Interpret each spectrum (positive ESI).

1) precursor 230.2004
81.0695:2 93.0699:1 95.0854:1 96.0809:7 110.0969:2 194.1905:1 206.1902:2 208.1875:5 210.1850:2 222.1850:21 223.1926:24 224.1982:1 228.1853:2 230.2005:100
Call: Unassigned. Observed at 316 s.

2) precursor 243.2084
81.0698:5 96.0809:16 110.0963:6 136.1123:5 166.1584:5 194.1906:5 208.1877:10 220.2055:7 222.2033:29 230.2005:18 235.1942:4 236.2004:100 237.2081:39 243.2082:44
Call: Fragments with one fitting formula: 110.0963 C7H12N+, 96.0809 C6H10N+. Observed at 342 s.

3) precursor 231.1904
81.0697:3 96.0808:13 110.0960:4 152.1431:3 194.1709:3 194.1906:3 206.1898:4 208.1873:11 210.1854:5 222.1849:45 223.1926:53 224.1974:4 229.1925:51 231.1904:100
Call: Unassigned. Observed at 314 s.

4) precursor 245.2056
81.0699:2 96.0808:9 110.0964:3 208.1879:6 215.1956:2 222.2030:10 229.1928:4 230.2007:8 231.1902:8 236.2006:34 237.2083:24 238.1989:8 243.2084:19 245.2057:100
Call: Unknown. Observed at 328 s.

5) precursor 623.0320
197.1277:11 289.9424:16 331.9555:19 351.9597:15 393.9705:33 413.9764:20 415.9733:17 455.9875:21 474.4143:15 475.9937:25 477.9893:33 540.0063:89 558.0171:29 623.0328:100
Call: Unassigned. Observed at 337 s.

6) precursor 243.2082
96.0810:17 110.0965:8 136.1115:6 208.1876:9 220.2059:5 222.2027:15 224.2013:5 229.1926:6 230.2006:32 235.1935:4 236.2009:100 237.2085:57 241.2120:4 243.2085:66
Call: Fragments with one fitting formula: 110.0965 C7H12N+, 96.0810 C6H10N+. Observed at 340 s.

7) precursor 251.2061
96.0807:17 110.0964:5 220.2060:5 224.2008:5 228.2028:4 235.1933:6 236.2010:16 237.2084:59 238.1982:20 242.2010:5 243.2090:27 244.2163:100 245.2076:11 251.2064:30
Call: Not annotated. Observed at 347 s.

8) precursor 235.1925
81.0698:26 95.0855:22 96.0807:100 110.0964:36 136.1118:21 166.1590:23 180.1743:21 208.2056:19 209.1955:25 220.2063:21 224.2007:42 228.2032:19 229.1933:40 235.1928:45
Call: Fragments with one fitting formula: 166.1590 C11H20N+, 136.1118 C9H14N+, 110.0964 C7H12N+, 96.0807 C6H10N+. Observed at 336 s.

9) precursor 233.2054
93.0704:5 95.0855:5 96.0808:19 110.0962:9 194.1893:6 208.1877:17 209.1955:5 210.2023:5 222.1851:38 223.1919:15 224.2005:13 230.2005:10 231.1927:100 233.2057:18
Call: Unknown. Observed at 343 s.

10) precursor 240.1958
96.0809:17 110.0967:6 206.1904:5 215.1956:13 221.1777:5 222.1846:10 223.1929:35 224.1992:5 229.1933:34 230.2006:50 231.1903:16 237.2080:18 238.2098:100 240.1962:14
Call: Ion formula probably C14H26NO2+. Some main peaks are unassigned, so the spectrum may be mixed. Observed at 335 s.

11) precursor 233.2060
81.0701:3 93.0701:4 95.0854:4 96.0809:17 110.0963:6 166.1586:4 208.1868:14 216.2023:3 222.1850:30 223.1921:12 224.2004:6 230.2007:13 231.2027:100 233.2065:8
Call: Unknown. Observed at 339 s.

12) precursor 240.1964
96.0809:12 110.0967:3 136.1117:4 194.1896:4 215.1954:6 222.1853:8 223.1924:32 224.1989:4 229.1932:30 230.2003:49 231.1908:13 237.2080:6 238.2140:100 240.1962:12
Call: Ion formula probably C14H26NO2+. Some main peaks are unassigned, so the spectrum may be mixed. Observed at 332 s.

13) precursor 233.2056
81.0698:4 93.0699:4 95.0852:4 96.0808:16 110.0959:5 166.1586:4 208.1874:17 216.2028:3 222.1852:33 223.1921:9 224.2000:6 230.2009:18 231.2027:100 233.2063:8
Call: Not annotated. Observed at 338 s.

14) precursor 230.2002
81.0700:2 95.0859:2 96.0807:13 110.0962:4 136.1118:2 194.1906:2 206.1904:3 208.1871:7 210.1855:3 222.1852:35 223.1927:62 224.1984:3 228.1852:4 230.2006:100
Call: Unknown. Observed at 311 s.

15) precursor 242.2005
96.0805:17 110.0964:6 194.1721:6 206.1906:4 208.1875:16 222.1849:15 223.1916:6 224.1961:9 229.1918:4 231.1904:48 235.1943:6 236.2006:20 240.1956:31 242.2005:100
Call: No annotation. Observed at 315 s.

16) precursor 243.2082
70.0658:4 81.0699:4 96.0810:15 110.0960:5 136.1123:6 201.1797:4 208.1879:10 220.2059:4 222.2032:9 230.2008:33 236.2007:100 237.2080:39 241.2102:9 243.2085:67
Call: Fragments with one fitting formula: 96.0810 C6H10N+. Observed at 338 s.

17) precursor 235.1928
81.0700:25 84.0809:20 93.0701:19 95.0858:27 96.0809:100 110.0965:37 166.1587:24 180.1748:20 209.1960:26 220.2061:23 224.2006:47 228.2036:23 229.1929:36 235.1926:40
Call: Fragments with one fitting formula: 166.1587 C11H20N+, 110.0965 C7H12N+, 96.0809 C6H10N+, 84.0809 C5H10N+. Observed at 337 s.

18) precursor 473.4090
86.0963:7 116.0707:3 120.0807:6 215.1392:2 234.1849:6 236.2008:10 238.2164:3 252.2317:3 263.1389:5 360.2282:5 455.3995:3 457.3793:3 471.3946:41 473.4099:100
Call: Ion C30H53N2O2+, likely [M+H]+ of C30H52N2O2; structure open. Observed at 333 s.

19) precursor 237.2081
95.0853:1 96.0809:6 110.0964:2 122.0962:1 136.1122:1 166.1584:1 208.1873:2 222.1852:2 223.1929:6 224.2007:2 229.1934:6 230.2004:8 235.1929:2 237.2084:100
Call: Fragments with one fitting formula: 136.1122 C9H14N+, 122.0962 C8H12N+, 110.0964 C7H12N+, 96.0809 C6H10N+. Observed at 331 s.

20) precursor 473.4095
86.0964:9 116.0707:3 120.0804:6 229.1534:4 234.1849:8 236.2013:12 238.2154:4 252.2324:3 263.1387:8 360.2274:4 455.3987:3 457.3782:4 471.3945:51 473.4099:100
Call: Ion C30H53N2O2+, likely [M+H]+ of C30H52N2O2; structure open. Observed at 332 s.

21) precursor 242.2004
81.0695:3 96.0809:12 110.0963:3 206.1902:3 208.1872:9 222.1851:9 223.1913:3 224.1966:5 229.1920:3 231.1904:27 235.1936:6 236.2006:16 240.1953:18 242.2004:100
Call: No confident match or formula. Observed at 313 s.

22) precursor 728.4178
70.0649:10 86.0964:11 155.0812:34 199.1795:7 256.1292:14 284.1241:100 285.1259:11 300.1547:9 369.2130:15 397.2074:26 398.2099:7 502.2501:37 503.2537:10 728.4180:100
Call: Fragments with one fitting formula: 86.0964 C5H12N+, 70.0649 C4H8N+. Observed at 311 s.

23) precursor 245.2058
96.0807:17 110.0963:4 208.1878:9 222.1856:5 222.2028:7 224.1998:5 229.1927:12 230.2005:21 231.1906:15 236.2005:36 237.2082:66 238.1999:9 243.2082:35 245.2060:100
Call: Unknown. Observed at 324 s.

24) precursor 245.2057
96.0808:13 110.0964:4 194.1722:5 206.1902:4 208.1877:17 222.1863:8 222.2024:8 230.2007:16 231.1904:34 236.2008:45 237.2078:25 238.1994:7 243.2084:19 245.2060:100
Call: No confident match or formula. Observed at 331 s.

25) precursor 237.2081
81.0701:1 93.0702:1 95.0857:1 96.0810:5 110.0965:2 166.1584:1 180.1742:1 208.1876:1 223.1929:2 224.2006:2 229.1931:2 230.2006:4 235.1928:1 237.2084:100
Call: Fragments with one fitting formula: 110.0965 C7H12N+, 96.0810 C6H10N+. Observed at 335 s.

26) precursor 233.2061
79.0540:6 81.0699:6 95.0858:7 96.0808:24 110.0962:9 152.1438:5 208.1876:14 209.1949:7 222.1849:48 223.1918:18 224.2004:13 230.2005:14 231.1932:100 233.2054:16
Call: No confident match or formula. Observed at 342 s.

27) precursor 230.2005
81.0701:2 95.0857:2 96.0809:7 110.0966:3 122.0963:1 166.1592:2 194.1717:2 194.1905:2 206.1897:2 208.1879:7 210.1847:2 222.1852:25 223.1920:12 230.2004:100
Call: No confident match or formula. Observed at 319 s.

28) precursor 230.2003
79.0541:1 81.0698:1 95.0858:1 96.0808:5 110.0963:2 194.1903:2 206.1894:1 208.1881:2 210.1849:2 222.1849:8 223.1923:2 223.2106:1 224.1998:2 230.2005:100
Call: Not annotated. Observed at 352 s.

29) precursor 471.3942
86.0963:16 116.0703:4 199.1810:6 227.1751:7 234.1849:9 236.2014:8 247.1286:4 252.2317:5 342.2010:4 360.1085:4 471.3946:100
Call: Ion C30H51N2O2+, likely [M+H]+ of C30H50N2O2; structure open. This scan alone may not settle the call. Observed at 325 s.
Annotated peaks: 471.3946: C30H51N2O2+ precursor; 252.2317: C16H30NO+; 236.2014: C15H26NO+; 234.1849: C15H24NO+; 227.1751: C12H23N2O2+; 199.1810: C11H23N2O+; 116.0703: C5H10NO2+; 86.0963: C5H12N+
Candidates for C30H50N2O2 [M+H]+, with the chance of each: Petrosin, CC1CN2CCCC3CCCCCC4C(=O)C(C)CN5CCCC(CCCCCC(C1=O)C32)C45: 0.12; other: 0.88

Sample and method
Source: Xestospongia (sponge)
Setting: Solomon Islands
Material: frozen sponge tissue
Method: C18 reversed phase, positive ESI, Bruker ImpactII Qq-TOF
Extract: dichloromethane-methanol (1:1)
Project: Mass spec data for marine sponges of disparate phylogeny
Keywords: Marine sponge, Natural products
